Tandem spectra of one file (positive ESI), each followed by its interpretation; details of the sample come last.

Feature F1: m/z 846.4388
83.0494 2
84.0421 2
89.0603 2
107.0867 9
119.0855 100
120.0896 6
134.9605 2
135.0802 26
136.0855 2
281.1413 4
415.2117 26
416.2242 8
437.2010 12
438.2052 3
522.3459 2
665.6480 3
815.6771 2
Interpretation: Tentative composition C48H64NO12+. Another ion of the same compound would help confirm this. It comes off at 4.9 min.
Assigned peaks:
119.0855: C9H11+
135.0802: C9H11O+
415.2117: C24H31O6+
416.2242: C27H30NO3+
437.2010: C19H33O11+

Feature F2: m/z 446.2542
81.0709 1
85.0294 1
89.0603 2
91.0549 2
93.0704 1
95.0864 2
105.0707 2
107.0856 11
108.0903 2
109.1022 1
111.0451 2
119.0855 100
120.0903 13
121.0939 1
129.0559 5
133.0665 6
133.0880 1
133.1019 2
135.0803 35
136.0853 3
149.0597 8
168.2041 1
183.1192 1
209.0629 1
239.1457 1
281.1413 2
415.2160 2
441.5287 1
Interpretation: Ion C25H36NO6+, likely [M+NH4]+ of C25H32O6; structure open. It comes off at 4.9 min.
Structure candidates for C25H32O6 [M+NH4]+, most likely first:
Cc1ccc(C2OC(C(O)CO)C3OC(c4ccc(C)c(C)c4)OC(C)C3O2)cc1C (0.13)
Cc1ccc(C2OC3COC(c4ccc(C(C)C)cc4)OC3C(C(O)CO)O2)cc1C (0.09)
Cc1ccc(C2OCC3OC(c4ccc(C(C)C)cc4)OC(C(O)CO)C3O2)cc1C (0.05)
none of these (0.73)
Assigned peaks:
107.0856: C8H11+
119.0855: C9H11+
135.0803: C9H11O+
149.0597: C9H9O2+

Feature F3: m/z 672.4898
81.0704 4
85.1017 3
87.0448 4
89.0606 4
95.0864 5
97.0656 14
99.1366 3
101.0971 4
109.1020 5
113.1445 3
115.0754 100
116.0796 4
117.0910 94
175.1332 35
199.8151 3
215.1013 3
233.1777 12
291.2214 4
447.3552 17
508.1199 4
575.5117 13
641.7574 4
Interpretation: Ion C33H70NO12+, likely [M+NH4]+ of C33H66O12; structure open. It comes off at 4.9 min.
Structure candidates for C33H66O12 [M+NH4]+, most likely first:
CC(O)COC(C)COC(C)COC(C)COC(C)COC(C)COC(C)COC(C)COC(C)COC(C)COCC1CO1 (in silico) (0.13)
none of these (0.87)
Assigned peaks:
81.0704: C6H9+
87.0448: C4H7O2+
95.0864: C7H11+
97.0656: C6H9O+
101.0971: C6H13O+
109.1020: C8H13+
115.0754: C6H11O2+
117.0910: C6H13O2+
175.1332: C9H19O3+
233.1777: C15H23NO+•

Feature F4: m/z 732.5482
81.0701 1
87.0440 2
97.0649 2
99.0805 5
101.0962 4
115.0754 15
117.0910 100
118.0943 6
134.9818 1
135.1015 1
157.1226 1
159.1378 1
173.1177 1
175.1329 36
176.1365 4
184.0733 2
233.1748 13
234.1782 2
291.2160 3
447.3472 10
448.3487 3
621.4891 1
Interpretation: Tentatively PPG (12), CC(O)COC(C)COC(C)COC(C)COC(C)COC(C)COC(C)COC(C)COC(C)COC(C)COC(C)COC(C)CO (C36H74O13, [M+NH4]+). It comes off at 4.9 min.
Structure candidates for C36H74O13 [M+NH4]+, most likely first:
PPG (12), CC(O)COC(C)COC(C)COC(C)COC(C)COC(C)COC(C)COC(C)COC(C)COC(C)COC(C)COC(C)CO (0.68)
OCCCOCCCOCCCOCCCOCCCOCCCOCCCOCCCOCCCOCCCOCCCOCCCO (0.05)
none of these (0.27)
Assigned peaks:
99.0805: C6H11O+
115.0754: C6H11O2+
117.0910: C6H13O2+
175.1329: C9H19O3+
233.1748: C12H25O4+

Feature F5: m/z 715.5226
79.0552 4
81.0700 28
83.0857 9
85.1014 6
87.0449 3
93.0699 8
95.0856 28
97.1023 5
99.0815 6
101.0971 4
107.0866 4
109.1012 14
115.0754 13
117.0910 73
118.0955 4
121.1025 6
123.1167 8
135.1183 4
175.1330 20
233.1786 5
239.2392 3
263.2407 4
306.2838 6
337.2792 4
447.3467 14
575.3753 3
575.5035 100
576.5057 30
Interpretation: Ion formula C36H75O13+; adduct and structure open. This scan alone may not settle the call. It comes off at 4.9 min.
Assigned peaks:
81.0700: C6H9+
83.0857: C6H11+
85.1014: C6H13+
93.0699: C7H9+
95.0856: C7H11+
109.1012: C8H13+
115.0754: C6H11O2+
117.0910: C6H13O2+
123.1167: C9H15+
175.1330: C9H19O3+

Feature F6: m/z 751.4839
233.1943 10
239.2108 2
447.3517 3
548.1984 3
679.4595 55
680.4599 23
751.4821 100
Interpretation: Tentative composition C36H72NaO14+. Another ion of the same compound would help confirm this. It comes off at 4.9 min.
Assigned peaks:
679.4595: C33H68NaO12+ (loss of C3H4O2)
751.4821: C36H72NaO14+ (precursor)

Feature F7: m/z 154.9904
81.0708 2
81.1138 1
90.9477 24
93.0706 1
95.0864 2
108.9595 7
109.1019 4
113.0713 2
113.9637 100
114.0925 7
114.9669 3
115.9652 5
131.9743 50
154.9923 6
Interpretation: Reads as inorganic or metal-containing ion. It comes off at 5.0 min.

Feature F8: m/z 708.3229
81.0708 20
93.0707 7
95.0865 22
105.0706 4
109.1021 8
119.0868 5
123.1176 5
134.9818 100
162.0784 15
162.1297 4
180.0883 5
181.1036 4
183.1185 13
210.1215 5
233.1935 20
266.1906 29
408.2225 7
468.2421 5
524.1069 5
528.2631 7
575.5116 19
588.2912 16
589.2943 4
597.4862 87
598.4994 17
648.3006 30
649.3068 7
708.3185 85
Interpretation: Mass differences fit C2H4O2 to 648.3006. Small ions: 123.1176 C9H15+. It comes off at 5.0 min.

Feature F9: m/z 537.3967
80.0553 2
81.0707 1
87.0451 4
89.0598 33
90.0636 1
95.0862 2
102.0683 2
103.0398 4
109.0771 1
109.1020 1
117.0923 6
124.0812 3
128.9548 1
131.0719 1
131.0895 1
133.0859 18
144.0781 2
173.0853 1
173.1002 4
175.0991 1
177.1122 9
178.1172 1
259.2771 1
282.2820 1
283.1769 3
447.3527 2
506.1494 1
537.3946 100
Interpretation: Tentative composition C35H53O4+. This scan alone may not settle the call. It comes off at 5.0 min.
Assigned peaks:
81.0707: C6H9+
87.0451: C4H7O2+
95.0862: C7H11+
103.0398: C4H7O3+
109.1020: C8H13+
537.3946: C35H53O4+ (precursor)

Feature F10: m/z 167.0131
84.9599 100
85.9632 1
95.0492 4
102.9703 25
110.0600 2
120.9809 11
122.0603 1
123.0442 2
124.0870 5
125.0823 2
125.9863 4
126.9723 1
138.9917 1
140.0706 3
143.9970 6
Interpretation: Reads as inorganic or metal-containing ion. It comes off at 5.0 min.

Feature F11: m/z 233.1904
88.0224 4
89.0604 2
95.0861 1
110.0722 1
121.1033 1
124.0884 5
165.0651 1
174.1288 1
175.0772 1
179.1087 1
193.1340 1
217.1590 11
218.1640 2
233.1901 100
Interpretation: Tentative composition C16H25O+. It comes off at 5.0 min.
Structure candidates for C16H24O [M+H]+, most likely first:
1-(3,5-ditert-butylphenyl)ethanone, CC(=O)c1cc(C(C)(C)C)cc(C(C)(C)C)c1 (0.16)
none of these (0.84)
Assigned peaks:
95.0861: C7H11+
217.1590: C15H21O+ (loss of CH4)
233.1901: C16H25O+ (precursor)

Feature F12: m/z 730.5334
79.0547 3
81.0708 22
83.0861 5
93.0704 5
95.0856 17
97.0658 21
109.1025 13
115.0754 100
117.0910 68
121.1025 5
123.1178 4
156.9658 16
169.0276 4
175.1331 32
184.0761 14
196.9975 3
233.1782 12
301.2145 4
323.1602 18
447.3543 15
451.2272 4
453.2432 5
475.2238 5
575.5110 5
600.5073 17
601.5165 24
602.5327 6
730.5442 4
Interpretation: Ion C36H76NO13+, likely [M+NH4]+ of C36H72O13; structure open. This scan alone may not settle the call. It comes off at 5.0 min.
Assigned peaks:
81.0708: C6H9+
83.0861: C6H11+
93.0704: C7H9+
95.0856: C7H11+
97.0658: C6H9O+
115.0754: C6H11O2+
117.0910: C6H13O2+
175.1331: C9H19O3+
184.0761: C12H10NO+
233.1782: C15H23NO+•

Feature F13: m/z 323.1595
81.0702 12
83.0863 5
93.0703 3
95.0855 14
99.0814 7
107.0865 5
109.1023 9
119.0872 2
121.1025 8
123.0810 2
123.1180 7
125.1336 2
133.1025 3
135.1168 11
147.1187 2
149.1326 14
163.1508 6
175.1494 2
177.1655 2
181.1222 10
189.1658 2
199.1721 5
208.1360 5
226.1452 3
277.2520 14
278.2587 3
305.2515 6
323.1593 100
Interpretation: Tentative composition C16H23N2O5+. This spectrum alone may not be enough to confirm it. It comes off at 5.0 min.
Assigned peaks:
81.0702: C6H9+
83.0863: C6H11+
93.0703: C7H9+
95.0855: C7H11+
99.0814: C6H11O+
107.0865: C8H11+
123.0810: C8H11O+
135.1168: C10H15+
149.1326: C11H17+
181.1222: C11H17O2+
323.1593: C16H23N2O5+ (precursor)

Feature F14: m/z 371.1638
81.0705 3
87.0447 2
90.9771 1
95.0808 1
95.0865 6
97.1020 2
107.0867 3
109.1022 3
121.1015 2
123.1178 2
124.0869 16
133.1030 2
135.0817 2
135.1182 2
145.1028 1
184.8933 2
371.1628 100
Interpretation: Small ions: 124.0869 C6H10N3+, 121.1015 C9H13+, 87.0447 C4H7O2+, 81.0705 C6H9+. It comes off at 5.1 min.

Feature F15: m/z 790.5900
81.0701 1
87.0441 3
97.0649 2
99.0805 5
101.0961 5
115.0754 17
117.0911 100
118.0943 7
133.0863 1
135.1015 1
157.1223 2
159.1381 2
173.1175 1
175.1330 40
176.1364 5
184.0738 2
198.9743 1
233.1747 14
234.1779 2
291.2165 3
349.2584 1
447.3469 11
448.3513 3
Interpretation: [M+NH4]+ of C39H80O14, probably CC(O)COC(C)COC(C)COC(C)COC(C)COC(C)COC(C)COC(C)COC(C)COC(C)COC(C)COC(C)COC(C)CO. It comes off at 5.1 min.
Structure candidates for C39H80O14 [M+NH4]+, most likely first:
CC(O)COC(C)COC(C)COC(C)COC(C)COC(C)COC(C)COC(C)COC(C)COC(C)COC(C)COC(C)COC(C)CO (0.76)
none of these (0.24)
Assigned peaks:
99.0805: C6H11O+
101.0961: C6H13O+
115.0754: C6H11O2+
117.0911: C6H13O2+
175.1330: C9H19O3+
233.1747: C12H25O4+

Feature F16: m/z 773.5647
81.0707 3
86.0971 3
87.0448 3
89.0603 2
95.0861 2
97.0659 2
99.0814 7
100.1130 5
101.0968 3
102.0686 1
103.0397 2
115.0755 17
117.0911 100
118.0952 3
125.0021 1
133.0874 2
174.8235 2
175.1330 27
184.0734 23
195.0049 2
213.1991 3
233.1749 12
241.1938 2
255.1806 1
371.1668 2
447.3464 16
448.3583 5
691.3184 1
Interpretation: Tentatively CC(O)COC(C)COC(C)COC(C)COC(C)COC(C)COC(C)COC(C)COC(C)COC(C)COC(C)COC(C)COC(C)CO (C39H80O14, [M+H]+). This scan alone may not settle the call. It comes off at 5.1 min.
Structure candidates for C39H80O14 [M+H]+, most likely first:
CC(O)COC(C)COC(C)COC(C)COC(C)COC(C)COC(C)COC(C)COC(C)COC(C)COC(C)COC(C)COC(C)CO (0.56)
none of these (0.44)
Assigned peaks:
99.0814: C6H11O+
115.0755: C6H11O2+
117.0911: C6H13O2+
175.1330: C9H19O3+
184.0734: C9H12O4+•
233.1749: C12H25O4+

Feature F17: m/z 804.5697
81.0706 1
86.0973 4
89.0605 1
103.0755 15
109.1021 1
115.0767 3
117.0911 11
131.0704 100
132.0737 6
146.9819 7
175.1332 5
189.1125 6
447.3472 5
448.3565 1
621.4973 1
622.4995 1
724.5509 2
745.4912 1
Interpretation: Ion C39H82NO15+, likely [M+NH4]+ of C39H78O15; structure open. This scan alone may not settle the call. It comes off at 5.1 min.
Assigned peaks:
103.0755: C5H11O2+
117.0911: C6H13O2+
131.0704: C6H11O3+
175.1332: C9H19O3+
189.1125: C9H17O4+

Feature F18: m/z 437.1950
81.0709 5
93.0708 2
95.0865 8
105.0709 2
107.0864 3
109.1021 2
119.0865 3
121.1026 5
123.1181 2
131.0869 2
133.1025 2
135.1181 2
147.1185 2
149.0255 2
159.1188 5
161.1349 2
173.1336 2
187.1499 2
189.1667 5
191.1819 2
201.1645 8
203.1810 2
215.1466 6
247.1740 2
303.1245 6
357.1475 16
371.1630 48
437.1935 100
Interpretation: Tentative composition C24H30NaO6+. This scan alone may not settle the call. It comes off at 5.1 min.
Structure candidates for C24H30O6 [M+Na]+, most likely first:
Dimethyldibenzylidene sorbitol, Cc1ccc(C2OC3COC(c4ccc(C)c(C)c4)OC3C(C(O)CO)O2)cc1C (0.09)
CCc1ccc(C2OC3COC(c4ccc(CC)cc4)OC3C(C(O)CO)O2)cc1 (0.04)
none of these (0.87)
Assigned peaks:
81.0709: C6H9+
95.0865: C7H11+
105.0709: C8H9+
107.0864: C8H11+
109.1021: C8H13+
119.0865: C9H11+
201.1645: C15H21+
437.1935: C24H30NaO6+ (precursor)

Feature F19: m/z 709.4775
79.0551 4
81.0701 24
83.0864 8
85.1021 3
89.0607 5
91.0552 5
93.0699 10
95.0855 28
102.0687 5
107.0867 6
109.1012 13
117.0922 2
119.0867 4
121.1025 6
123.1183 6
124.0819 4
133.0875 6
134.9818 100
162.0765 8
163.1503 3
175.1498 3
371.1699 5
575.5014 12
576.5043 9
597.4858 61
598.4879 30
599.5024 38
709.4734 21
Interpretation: Ion C38H71NaO8P+, likely [M+Na]+ of C38H71O8P; structure open. It comes off at 5.1 min.
Structure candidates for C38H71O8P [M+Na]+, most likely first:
CCCCCC=CCC=CCCCCCCCC(=O)OC(COC(=O)CCCCCCCCCCCCCCC)COP(=O)(O)OC (0.30)
CCCC=CCC=CCCCCCCCC(=O)OC(COC(=O)CCCCCCCCCCCCCCCCC)COP(=O)(O)OC (0.07)
none of these (0.63)
Assigned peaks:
79.0551: C6H7+
81.0701: C6H9+
83.0864: C6H11+
91.0552: C7H7+
93.0699: C7H9+
95.0855: C7H11+
109.1012: C8H13+
134.9818: CH5NaO4P+
599.5024: C37H68NaO4+
709.4734: C38H71NaO8P+ (precursor)

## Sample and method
Organism: Zea mays with Bacillus subtilis
Instrument: Q-Exactive
Preparation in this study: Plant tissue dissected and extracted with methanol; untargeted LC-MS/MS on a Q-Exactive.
This injection: treatment: Bacillus subtilis inoculation; material: corn plant tissue; extract: methanol
Project: Corn-Bacillus Interaction V
Repository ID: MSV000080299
